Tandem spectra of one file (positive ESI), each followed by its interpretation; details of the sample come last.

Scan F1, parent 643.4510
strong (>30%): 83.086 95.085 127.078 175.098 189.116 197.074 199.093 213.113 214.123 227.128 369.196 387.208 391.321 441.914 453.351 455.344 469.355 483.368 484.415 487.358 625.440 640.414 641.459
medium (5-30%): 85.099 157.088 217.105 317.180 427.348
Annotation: Precursor loses H2O to 625.440. Low-mass fragments fit 95.085 C7H11+. tR 7.6 min.

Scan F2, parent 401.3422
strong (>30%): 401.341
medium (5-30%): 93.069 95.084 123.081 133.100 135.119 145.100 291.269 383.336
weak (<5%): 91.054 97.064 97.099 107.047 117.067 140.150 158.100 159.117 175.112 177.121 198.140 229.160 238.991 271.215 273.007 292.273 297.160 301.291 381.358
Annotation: Tentative composition C27H45O2+. tR 7.8 min.

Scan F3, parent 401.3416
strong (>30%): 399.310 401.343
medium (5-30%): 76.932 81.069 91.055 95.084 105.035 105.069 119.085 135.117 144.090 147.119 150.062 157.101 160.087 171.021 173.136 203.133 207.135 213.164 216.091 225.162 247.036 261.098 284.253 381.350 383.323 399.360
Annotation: Tentative composition C27H45O2+. tR 7.8 min.

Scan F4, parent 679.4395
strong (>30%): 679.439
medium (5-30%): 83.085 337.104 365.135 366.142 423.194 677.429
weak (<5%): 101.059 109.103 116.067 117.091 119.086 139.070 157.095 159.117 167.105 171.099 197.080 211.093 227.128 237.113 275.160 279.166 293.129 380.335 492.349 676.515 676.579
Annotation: Tentative composition C36H64NaO10+. tR 7.8 min.
Peak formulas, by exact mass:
  83.085 C6H11+
  101.059 C5H9O2+
  117.091 C6H13O2+
  119.086 C9H11+
  159.117 C12H15+
  167.105 C8H16NaO2+
  171.099 C7H16NaO3+
  197.080 C10H13O4+
  211.093 C9H16NaO4+
  679.439 precursor

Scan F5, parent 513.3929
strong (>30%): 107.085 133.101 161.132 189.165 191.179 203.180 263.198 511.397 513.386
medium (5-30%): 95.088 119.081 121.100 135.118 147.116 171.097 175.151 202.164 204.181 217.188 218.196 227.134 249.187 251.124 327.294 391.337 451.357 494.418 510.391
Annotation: Tentative composition C33H53O4+. A better scan would help confirm this. tR 7.7 min.

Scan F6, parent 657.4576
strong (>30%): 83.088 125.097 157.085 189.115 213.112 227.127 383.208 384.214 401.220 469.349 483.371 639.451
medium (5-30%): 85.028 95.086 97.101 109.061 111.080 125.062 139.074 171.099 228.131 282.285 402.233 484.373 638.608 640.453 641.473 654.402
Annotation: Ion formula C36H65O10+; adduct and structure open. A better scan would help confirm this. tR 7.8 min.

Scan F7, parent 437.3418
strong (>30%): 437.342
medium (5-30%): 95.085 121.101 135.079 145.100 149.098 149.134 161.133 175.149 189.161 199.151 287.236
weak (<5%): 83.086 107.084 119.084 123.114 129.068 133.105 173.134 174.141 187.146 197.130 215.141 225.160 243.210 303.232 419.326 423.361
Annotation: Ion formula C30H45O2+; adduct and structure open. tR 7.7 min.

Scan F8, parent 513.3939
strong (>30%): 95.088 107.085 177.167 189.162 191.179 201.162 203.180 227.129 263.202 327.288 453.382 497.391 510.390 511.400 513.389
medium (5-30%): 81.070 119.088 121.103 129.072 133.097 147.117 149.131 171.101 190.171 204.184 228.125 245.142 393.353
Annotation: Low-mass fragments fit 133.097 C5H13N2O2+, 107.085 C8H11+. tR 7.7 min.

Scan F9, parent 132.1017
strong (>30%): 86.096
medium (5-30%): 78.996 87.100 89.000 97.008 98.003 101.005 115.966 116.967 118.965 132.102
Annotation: [M+H]+ of C6H13NO2; a weak lead is Leucine, CC(C)CC(N)C(=O)O or something close to it. Likely class: Carboxylic acids and derivatives. tR 7.7 min.
Candidates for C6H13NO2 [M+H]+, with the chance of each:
  Leucine, CC(C)CC(N)C(=O)O, p=51%
  Isoleucine, CCC(C)C(N)C(=O)O, p=7%
  not listed, p=42%
Peak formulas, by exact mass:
  86.096 C5H12N+ (CH2O2 lost)
  132.102 precursor

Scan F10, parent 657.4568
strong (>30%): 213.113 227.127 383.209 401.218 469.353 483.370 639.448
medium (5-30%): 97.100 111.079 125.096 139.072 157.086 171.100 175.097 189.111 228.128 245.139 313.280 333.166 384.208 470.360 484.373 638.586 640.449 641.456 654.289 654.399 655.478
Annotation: Low-mass fragments fit 125.096 C8H13O+. tR 7.8 min.

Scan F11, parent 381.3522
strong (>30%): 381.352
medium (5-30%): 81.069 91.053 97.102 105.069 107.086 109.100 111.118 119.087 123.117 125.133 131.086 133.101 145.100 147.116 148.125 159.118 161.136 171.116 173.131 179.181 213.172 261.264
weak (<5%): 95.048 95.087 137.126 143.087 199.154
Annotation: Tentative composition C28H45+. tR 7.8 min.

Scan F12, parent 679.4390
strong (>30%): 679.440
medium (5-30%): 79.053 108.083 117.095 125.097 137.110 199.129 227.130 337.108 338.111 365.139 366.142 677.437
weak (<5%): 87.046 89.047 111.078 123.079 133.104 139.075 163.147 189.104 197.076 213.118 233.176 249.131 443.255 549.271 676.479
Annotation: Ion formula C36H64NaO10+; adduct and structure open. Another ion of the same compound would help confirm this. tR 7.8 min.

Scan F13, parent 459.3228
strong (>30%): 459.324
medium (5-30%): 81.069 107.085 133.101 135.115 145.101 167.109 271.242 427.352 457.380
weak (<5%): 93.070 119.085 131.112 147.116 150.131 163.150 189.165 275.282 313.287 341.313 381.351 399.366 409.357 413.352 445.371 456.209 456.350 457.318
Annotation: Tentative composition C27H43N2O4+. A better scan would help confirm this. tR 7.8 min.

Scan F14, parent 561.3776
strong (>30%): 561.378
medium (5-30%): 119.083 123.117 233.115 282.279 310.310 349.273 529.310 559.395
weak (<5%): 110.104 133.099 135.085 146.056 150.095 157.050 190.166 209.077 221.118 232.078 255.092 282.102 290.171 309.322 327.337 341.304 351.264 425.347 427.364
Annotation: Low-mass fragments fit 157.050 C7H9O4+, 123.117 C9H15+. tR 7.8 min.

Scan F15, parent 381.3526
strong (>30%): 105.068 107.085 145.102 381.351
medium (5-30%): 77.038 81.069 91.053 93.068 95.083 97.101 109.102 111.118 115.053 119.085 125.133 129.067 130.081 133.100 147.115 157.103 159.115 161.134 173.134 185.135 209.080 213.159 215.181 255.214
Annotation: Tentative composition C28H45+. A better scan would help confirm this. tR 7.8 min.

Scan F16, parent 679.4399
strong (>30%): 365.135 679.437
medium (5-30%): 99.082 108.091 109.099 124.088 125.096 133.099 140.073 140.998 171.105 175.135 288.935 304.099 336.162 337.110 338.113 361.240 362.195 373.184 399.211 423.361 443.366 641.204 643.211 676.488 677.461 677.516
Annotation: Tentative composition C36H64NaO10+. tR 7.8 min.
Peak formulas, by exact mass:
  125.096 C8H13O+
  337.110 C11H22NaO10+
  373.184 C16H30NaO8+
  443.366 C33H47+
  679.437 precursor

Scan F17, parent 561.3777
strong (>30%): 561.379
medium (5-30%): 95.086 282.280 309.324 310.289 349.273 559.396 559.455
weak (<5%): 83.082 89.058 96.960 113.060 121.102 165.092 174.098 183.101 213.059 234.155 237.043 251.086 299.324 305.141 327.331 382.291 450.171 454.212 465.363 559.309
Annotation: Low-mass fragments fit 113.060 C6H9O2+. tR 7.8 min.

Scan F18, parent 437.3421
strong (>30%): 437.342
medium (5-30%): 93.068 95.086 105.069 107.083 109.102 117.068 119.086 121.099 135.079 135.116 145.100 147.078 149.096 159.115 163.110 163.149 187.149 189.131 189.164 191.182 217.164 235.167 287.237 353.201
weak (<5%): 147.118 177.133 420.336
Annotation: Ion formula C30H45O2+; adduct and structure open. tR 7.8 min.

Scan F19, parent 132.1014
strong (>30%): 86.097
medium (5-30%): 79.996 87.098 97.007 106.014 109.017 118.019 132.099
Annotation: [M+H]+ of C6H13NO2; a weak lead is Leucine, CC(C)CC(N)C(=O)O or something close to it. Likely class: Carboxylic acids and derivatives. tR 7.7 min.
Candidates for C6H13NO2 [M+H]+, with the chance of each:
  Leucine, CC(C)CC(N)C(=O)O, p=51%
  Isoleucine, CCC(C)C(N)C(=O)O, p=7%
  not listed, p=42%
Peak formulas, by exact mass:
  86.097 C5H12N+ (CH2O2 lost)

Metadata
Organism: Homo sapiens
Instrument: maXis
Sample metadata: clinical group: born by C-section; treatment: antibiotic use within <6 months; material: stool; extract: 90% EtOH
Dataset: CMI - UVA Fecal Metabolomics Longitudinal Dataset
Tags: CMI, GNPS, Fecal, Metabolomics
